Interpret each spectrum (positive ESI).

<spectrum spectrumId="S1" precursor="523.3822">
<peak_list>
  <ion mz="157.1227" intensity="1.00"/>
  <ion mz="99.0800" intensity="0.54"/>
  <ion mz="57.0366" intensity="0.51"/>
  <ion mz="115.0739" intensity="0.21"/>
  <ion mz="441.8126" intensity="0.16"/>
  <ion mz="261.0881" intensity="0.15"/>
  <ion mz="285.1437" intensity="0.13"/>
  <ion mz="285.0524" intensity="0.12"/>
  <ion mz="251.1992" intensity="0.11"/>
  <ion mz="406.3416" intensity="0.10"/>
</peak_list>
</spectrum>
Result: Best ion formula, uncertain: C27H55O9+. This ion alone may not settle the call. Eluted at 20.1 min.

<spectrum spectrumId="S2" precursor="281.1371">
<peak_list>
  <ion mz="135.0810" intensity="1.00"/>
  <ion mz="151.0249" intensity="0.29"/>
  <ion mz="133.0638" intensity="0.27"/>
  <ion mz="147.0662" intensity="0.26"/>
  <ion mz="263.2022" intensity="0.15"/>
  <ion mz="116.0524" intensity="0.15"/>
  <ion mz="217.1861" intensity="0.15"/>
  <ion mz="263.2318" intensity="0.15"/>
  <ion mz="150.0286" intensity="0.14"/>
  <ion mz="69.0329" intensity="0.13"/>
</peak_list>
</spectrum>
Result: Best ion formula, uncertain: C15H21O5+. Eluted at 20.2 min.

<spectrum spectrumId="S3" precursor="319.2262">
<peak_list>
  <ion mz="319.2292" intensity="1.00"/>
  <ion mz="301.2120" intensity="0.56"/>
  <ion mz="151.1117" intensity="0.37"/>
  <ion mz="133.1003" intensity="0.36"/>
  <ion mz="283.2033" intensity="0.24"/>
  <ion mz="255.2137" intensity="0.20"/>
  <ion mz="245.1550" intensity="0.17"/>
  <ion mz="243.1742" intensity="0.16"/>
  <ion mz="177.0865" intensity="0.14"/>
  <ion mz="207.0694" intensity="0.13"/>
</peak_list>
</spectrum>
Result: The ion is C20H31O3+. Eluted at 19.9 min.

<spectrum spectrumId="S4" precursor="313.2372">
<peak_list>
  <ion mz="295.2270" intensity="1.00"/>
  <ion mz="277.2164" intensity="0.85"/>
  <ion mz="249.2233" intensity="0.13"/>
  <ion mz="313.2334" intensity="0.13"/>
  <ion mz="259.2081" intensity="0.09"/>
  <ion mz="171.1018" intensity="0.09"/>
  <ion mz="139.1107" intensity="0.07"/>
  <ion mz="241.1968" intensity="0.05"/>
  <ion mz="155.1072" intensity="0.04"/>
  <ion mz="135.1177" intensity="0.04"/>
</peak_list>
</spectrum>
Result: Best ion formula, uncertain: C18H33O4+. This scan alone may not settle the call. Eluted at 20.1 min.

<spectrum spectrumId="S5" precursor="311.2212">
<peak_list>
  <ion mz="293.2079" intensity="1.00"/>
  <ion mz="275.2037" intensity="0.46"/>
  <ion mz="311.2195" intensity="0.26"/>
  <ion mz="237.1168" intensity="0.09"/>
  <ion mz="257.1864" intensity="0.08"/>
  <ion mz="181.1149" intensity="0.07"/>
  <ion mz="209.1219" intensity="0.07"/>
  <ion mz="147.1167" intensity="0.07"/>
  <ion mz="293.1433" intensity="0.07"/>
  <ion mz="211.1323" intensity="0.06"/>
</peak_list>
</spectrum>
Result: Likely formula C18H30O4 ([M+H]+, ion C18H31O4+). Eluted at 19.4 min.

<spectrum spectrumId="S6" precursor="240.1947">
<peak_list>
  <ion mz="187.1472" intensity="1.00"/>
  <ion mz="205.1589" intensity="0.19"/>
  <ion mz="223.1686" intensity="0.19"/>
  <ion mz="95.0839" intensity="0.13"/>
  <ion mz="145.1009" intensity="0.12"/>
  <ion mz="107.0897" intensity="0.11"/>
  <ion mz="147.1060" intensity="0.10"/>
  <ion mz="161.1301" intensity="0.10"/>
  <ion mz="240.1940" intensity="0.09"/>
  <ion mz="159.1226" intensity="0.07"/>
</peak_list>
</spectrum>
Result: The ion is C14H26NO2+. This scan alone may not settle the call. Eluted at 19.8 min.

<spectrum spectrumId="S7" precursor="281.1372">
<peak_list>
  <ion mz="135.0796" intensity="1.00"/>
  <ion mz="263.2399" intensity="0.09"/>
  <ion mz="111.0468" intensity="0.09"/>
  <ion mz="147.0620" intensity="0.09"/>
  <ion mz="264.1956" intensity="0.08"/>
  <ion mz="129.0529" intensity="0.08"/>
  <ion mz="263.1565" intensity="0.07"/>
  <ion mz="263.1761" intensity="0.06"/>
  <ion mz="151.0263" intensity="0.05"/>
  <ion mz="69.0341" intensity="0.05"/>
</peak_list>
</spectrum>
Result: The ion is C15H21O5+. This scan alone may not settle the call. Eluted at 19.9 min.

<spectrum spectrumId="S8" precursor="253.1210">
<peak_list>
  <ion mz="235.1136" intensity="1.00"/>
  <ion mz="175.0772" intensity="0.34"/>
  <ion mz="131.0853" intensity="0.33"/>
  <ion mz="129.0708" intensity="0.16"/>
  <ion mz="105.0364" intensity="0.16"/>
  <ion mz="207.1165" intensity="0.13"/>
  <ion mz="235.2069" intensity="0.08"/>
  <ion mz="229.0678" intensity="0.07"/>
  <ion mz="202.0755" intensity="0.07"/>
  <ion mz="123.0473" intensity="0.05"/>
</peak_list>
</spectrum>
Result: Candidate ion formulas, none certain: C17H17O2+ (48% of fragment height). If right, neutral C17H16O2, [M+H]+. Neutral losses: CH2O2 to 207.1165. Fragments with one fitting formula: 129.0708 C10H9+. Eluted at 20.4 min.

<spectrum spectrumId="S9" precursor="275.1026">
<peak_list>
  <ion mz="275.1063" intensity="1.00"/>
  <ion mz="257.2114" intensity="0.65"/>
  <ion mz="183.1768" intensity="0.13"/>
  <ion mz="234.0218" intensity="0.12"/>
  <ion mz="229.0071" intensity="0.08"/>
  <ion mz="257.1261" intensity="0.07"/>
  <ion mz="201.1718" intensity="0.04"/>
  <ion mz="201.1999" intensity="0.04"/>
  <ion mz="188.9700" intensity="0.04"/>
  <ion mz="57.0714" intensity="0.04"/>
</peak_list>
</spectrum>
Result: The ion is C17H16NaO2+. This ion alone may not settle the call. Eluted at 20.4 min.

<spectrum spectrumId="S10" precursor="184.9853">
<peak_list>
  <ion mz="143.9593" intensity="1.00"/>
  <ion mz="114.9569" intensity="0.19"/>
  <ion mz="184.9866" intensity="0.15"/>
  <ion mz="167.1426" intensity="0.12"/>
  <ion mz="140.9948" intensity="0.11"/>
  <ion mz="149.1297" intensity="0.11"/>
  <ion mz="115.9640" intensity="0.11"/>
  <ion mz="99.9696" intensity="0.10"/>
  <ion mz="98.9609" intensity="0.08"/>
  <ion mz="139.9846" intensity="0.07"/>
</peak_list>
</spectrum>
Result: Reads as inorganic or metal-containing ion. Eluted at 20.5 min.

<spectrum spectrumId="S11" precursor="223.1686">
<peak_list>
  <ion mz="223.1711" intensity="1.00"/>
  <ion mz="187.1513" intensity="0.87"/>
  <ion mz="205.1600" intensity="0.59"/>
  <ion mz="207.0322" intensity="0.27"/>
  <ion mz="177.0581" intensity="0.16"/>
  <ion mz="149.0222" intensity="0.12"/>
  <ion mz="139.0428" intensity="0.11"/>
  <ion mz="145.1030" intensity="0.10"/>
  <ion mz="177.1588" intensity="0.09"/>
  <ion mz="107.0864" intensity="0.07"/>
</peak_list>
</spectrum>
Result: Likely formula C14H22O2 ([M+H]+, ion C14H23O2+). Eluted at 19.8 min.

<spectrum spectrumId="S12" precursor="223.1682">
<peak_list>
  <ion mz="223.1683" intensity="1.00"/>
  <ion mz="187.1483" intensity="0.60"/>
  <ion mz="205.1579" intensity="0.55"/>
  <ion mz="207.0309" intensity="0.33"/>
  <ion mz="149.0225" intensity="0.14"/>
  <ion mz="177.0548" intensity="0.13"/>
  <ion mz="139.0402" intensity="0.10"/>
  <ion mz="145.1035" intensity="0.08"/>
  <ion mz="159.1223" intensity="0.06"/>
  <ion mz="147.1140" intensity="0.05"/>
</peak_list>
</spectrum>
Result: Likely formula C14H22O2 ([M+H]+, ion C14H23O2+). Eluted at 19.7 min.

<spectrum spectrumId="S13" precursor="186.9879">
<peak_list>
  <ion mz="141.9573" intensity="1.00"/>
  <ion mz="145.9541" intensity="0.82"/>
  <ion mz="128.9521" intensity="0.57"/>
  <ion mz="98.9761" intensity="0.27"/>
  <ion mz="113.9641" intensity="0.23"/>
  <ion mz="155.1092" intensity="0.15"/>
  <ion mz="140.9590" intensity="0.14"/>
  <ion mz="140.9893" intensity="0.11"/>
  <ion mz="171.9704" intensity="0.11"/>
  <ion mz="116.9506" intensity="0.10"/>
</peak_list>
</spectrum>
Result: Reads as inorganic or metal-containing ion. Eluted at 19.5 min.

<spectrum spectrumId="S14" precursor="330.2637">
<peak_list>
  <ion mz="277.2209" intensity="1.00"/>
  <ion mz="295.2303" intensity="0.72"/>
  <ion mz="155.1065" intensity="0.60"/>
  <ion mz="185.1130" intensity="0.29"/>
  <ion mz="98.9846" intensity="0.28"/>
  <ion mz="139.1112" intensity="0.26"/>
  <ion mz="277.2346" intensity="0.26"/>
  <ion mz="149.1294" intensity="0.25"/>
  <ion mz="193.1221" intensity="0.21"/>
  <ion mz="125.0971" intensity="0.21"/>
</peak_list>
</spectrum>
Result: Best ion formula, uncertain: C18H36NO4+. Much of the strong signal is not assigned to this ion. Eluted at 19.3 min.

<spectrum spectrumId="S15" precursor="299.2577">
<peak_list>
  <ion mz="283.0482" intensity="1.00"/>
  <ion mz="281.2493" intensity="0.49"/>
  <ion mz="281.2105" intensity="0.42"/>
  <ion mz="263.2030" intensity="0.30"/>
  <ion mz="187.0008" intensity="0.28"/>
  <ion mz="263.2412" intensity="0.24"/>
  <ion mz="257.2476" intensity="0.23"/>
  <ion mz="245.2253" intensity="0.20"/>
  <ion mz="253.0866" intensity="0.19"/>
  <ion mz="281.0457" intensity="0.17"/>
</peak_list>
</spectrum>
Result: Best ion formula, uncertain: C18H35O3+. Eluted at 19.7 min.

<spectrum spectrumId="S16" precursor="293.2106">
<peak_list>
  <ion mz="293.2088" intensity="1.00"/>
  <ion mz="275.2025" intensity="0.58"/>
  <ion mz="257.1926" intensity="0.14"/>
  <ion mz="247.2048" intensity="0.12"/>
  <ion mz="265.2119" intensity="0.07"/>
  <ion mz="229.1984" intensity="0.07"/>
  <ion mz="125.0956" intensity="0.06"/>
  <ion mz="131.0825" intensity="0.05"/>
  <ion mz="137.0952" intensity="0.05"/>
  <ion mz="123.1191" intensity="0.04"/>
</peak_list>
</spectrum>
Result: Likely formula C18H28O3 ([M+H]+, ion C18H29O3+). Eluted at 19.6 min.

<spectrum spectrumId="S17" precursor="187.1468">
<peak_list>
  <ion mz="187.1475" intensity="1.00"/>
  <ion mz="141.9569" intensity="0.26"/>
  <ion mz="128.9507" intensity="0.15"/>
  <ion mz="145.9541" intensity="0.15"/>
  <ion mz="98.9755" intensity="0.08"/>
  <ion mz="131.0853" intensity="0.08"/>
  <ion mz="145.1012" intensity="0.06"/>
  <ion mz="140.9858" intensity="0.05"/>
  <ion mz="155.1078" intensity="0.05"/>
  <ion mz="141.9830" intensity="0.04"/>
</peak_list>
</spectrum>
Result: Best ion formula, uncertain: C14H19+. This ion alone may not settle the call. Eluted at 19.8 min.

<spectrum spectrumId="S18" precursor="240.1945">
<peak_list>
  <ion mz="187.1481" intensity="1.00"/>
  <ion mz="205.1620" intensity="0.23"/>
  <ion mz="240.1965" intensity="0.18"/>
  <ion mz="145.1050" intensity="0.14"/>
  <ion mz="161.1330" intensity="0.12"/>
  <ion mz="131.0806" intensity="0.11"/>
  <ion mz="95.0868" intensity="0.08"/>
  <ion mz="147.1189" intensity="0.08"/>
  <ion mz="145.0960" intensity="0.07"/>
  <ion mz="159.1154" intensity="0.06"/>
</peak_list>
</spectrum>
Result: Best ion formula, uncertain: C14H26NO2+. Eluted at 19.8 min.

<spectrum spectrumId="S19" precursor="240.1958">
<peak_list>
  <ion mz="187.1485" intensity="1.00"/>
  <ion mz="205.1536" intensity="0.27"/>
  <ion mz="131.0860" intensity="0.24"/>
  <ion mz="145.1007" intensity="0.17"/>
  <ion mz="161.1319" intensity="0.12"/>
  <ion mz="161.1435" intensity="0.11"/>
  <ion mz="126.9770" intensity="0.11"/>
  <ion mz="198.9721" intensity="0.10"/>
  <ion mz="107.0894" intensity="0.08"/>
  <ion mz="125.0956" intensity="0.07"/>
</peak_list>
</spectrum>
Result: The ion is C14H26NO2+. This scan alone may not settle the call. Eluted at 19.7 min.

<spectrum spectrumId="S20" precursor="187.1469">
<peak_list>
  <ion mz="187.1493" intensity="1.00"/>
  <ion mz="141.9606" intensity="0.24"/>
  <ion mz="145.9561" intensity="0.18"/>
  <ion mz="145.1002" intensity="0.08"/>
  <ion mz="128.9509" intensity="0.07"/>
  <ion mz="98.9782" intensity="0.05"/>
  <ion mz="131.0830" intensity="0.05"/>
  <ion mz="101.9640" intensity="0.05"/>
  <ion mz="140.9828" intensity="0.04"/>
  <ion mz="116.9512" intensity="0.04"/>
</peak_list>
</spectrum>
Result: The ion is C14H19+. May be an in-source fragment. Eluted at 19.9 min.

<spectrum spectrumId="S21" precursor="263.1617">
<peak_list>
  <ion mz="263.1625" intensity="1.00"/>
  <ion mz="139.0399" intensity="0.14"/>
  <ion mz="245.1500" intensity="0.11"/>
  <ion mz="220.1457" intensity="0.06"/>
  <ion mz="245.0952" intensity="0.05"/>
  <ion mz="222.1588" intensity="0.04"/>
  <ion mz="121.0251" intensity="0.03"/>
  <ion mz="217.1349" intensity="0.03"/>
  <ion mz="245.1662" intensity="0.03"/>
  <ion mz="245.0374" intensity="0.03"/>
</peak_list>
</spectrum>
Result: The ion is C16H23O3+. This scan alone may not settle the call. Eluted at 19.8 min.

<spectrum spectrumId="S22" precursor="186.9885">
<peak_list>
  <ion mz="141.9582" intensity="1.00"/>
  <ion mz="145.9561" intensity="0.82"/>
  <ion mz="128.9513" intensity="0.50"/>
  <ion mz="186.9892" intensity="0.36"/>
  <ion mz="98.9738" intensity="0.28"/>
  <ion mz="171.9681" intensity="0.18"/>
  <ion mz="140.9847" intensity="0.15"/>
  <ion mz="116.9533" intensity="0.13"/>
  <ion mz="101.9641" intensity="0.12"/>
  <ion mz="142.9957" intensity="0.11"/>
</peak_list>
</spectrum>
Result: Reads as inorganic or metal-containing ion. Eluted at 20.5 min.

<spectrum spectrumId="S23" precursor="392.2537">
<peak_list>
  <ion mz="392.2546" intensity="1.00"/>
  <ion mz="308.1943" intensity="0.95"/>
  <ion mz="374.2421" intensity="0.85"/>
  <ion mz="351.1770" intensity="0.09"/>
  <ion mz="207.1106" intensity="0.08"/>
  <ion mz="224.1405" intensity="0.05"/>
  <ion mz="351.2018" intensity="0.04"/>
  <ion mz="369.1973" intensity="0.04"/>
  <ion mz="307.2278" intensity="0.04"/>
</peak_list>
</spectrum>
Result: Best ion formula, uncertain: C21H34N3O4+. This ion alone may not settle the call. Eluted at 20.3 min.

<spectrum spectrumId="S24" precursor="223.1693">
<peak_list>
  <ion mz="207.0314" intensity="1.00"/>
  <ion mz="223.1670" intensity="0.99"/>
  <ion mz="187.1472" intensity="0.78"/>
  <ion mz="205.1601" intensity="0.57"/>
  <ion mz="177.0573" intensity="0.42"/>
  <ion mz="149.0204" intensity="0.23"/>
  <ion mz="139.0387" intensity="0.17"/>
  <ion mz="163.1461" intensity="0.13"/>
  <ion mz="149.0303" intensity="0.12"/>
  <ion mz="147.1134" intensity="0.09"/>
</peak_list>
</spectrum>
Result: Neutral losses: H2O to 205.1601. Eluted at 19.6 min.

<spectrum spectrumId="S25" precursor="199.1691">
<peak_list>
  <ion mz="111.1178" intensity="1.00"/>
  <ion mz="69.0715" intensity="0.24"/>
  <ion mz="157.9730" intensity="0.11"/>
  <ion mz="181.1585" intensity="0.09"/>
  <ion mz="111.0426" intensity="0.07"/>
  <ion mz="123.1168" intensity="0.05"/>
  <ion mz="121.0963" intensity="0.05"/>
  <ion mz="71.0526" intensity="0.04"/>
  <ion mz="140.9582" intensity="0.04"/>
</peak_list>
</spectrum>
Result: Candidate ion formulas, none certain: C12H23O2+ (57% of fragment height). Fragments with one fitting formula: 111.1178 C8H15+, 69.0715 C5H9+. Eluted at 19.4 min.

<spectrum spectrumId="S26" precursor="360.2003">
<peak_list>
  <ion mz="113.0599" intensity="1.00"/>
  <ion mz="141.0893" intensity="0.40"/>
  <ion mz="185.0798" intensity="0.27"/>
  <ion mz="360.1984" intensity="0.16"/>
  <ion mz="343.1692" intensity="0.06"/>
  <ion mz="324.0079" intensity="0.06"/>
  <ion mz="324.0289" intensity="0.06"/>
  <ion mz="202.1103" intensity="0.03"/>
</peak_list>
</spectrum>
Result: Likely formula C17H26O7 ([M+NH4]+, ion C17H30NO7+). This scan alone may not settle the call. Eluted at 20.4 min.

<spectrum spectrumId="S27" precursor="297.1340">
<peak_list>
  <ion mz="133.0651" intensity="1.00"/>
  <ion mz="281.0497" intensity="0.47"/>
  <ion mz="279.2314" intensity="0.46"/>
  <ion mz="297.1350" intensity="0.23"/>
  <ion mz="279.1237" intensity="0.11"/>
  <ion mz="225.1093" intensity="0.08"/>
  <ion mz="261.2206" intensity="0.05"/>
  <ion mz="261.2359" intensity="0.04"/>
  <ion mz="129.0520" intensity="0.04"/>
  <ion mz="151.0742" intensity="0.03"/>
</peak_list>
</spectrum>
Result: Reads as siloxane background ion. This scan alone may not settle the call. Eluted at 19.4 min.

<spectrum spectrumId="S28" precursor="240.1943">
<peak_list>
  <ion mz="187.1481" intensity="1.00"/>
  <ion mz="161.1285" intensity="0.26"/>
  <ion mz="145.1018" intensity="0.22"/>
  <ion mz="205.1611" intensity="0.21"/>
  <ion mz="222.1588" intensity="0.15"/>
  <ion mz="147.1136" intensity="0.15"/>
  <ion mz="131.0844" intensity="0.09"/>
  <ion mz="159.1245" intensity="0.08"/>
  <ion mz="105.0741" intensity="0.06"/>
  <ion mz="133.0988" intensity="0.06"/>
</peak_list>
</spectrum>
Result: The ion is C14H26NO2+. This scan alone may not settle the call. Eluted at 19.8 min.
Chance of each structure for C14H22O2 [M+NH4]+: Rishitin, C=C(C)C1CCC2=C(C1)C(C)C(O)C(O)C2 0.17; none of these 0.83

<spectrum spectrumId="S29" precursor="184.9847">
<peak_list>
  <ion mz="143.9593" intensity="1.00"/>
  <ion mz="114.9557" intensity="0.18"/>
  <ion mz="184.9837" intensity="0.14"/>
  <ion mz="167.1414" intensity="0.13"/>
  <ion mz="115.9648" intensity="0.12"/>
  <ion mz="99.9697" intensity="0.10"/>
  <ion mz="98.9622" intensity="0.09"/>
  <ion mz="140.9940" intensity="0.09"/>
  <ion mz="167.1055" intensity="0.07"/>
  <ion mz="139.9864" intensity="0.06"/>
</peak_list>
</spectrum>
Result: Reads as inorganic or metal-containing ion. Eluted at 19.4 min.

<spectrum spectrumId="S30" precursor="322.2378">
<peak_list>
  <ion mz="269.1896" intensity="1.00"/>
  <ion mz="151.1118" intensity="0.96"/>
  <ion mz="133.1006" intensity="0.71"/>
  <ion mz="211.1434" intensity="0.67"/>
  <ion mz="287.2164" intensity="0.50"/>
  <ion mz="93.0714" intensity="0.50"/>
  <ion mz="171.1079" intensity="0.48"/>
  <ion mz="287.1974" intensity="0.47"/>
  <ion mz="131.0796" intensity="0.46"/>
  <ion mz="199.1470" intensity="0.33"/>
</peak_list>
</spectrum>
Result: Candidate ion formulas, none certain: C19H32NO3+ (39% of fragment height). Fragments with one fitting formula: 93.0714 C7H9+. Eluted at 19.9 min.

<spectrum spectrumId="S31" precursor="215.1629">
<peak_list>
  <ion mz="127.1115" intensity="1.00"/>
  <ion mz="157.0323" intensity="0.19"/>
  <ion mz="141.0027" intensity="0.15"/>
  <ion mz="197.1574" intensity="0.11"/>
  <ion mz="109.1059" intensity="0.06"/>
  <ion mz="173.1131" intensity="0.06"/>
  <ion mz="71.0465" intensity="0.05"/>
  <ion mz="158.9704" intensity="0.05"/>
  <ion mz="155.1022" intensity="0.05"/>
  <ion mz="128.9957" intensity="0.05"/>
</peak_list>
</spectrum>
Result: Likely formula C12H22O3 ([M+H]+, ion C12H23O3+). This scan alone may not settle the call. Eluted at 19.6 min.

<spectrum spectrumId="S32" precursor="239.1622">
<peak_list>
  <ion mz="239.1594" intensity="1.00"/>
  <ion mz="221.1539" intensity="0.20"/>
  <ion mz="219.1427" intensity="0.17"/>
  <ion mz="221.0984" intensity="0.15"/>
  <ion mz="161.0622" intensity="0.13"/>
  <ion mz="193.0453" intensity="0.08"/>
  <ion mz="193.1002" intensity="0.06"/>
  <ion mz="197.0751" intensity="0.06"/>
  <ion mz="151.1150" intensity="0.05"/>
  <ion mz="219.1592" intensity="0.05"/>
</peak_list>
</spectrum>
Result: Neutral losses: H2O to 221.1539. Eluted at 20.5 min.

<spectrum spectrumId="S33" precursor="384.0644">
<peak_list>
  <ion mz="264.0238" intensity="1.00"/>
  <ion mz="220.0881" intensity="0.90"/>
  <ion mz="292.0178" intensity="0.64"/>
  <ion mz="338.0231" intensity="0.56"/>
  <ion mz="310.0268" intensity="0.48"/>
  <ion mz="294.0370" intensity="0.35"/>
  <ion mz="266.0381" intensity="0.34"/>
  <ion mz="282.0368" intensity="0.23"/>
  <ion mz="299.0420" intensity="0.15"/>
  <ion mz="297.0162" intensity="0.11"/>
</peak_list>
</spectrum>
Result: Candidate ion formulas, none certain: C15H15FN3O6S+ (100% of fragment height). Neutral losses: C2H6O to 338.0231. Eluted at 20.1 min.

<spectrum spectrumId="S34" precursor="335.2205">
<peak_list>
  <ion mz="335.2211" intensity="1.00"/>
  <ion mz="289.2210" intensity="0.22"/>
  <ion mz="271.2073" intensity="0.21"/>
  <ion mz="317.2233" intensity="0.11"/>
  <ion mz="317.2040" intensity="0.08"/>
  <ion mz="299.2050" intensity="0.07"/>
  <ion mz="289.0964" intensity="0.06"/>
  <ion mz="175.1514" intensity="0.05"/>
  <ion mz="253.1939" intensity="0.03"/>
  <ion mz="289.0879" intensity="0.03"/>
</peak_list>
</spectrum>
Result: Likely formula C20H30O4 ([M+H]+, ion C20H31O4+). Eluted at 19.5 min.

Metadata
Mass spectrometer: TripleTOF 5600
This injection: run type: pooled QC; method: TripleTOF 5600+ positive, Phenyl-Hexyl nanoLC
Project: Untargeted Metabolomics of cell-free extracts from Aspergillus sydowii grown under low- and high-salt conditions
Tags: untargeted metabolomics, exometabolome, aspergillus
